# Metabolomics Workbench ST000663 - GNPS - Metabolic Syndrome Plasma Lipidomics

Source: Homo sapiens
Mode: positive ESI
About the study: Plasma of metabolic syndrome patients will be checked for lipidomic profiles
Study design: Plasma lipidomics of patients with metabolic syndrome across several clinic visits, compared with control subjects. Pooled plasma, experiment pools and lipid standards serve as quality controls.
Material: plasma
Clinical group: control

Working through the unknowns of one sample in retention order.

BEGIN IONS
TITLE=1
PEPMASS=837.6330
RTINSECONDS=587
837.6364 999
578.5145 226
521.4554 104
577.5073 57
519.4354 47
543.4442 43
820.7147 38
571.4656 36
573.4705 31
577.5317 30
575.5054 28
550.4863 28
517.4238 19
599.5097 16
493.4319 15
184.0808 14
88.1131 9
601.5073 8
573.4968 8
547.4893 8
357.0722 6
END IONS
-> Ion formula probably C51H90KO6+. This ion alone may not settle the call.

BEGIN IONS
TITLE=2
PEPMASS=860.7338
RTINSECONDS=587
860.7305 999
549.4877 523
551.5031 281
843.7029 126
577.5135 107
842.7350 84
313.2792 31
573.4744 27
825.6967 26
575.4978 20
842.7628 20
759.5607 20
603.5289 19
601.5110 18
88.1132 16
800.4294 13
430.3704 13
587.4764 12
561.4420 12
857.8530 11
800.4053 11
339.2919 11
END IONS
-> Ion formula probably C53H98NO7+.
Annotated peaks: 860.7305 C53H98NO7+ (precursor); 825.6967 C53H93O6+ (H2O + NH3 lost); 573.4744 C33H65O7+; 551.5031 C35H67O4+; 549.4877 C35H65O4+

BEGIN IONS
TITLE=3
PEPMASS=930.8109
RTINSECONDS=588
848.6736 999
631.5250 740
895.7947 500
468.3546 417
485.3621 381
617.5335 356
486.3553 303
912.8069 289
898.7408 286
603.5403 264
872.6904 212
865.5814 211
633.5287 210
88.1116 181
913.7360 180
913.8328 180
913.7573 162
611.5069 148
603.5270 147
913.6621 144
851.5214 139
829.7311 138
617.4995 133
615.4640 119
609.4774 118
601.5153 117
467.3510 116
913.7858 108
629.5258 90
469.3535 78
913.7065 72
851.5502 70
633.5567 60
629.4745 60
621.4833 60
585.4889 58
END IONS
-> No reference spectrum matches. No formula scored well. Losses from the precursor: NH3 to 913.7858, H2O to 912.8069. Small ions: 88.1116 C5H14N+.
